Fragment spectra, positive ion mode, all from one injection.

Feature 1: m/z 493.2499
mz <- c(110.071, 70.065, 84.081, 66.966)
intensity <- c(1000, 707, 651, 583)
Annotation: C20H37N4O10+; most likely C10H18N2O5 as [2M+H]+. No structure assigned. This ion alone may not settle the call. Estimated probability 0.86. It comes off at 10.0 min. Collision energy 50.
Peak formulas, by exact mass: m/z 70.065 C4H8N+ | m/z 84.081 C5H10N+ | m/z 110.071 C5H8N3+

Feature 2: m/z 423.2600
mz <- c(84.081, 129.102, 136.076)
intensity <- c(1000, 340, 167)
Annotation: C21H35N4O5+; most likely C21H34N4O5 as [M+H]+. No structure assigned. Class: Polypeptides. Estimated probability 1.00. It comes off at 10.0 min. Collision energy 50.
Peak formulas, by exact mass: m/z 84.081 C5H10N+ | m/z 129.102 C6H13N2O+ | m/z 136.076 C8H10NO+
Structure candidates for C21H34N4O5 [M+H]+, most likely first: Lys-Tyr-Leu, CC(C)CC(NC(=O)C(Cc1ccc(O)cc1)NC(=O)C(N)CCCCN)C(=O)O, p=30% | Lys-Tyr-Ile, CCC(C)C(NC(=O)C(Cc1ccc(O)cc1)NC(=O)C(N)CCCCN)C(=O)O, p=14% | not listed, p=56%

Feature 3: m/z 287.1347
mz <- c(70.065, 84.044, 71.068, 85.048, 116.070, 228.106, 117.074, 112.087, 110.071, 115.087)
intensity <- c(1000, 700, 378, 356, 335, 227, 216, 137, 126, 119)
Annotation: Fragments with one fitting formula: 116.070 C5H10NO2+, 115.087 C5H11N2O+, 112.087 C5H10N3+, 110.071 C5H8N3+, 84.044 C4H6NO+, 70.065 C4H8N+. The spectrum may be mixed. It comes off at 10.0 min. Collision energy 50.

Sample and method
MS platform: Thermo Orbitrap Exploris 240
Run type: pooled QC
This injection: material: Bacterial cells
Data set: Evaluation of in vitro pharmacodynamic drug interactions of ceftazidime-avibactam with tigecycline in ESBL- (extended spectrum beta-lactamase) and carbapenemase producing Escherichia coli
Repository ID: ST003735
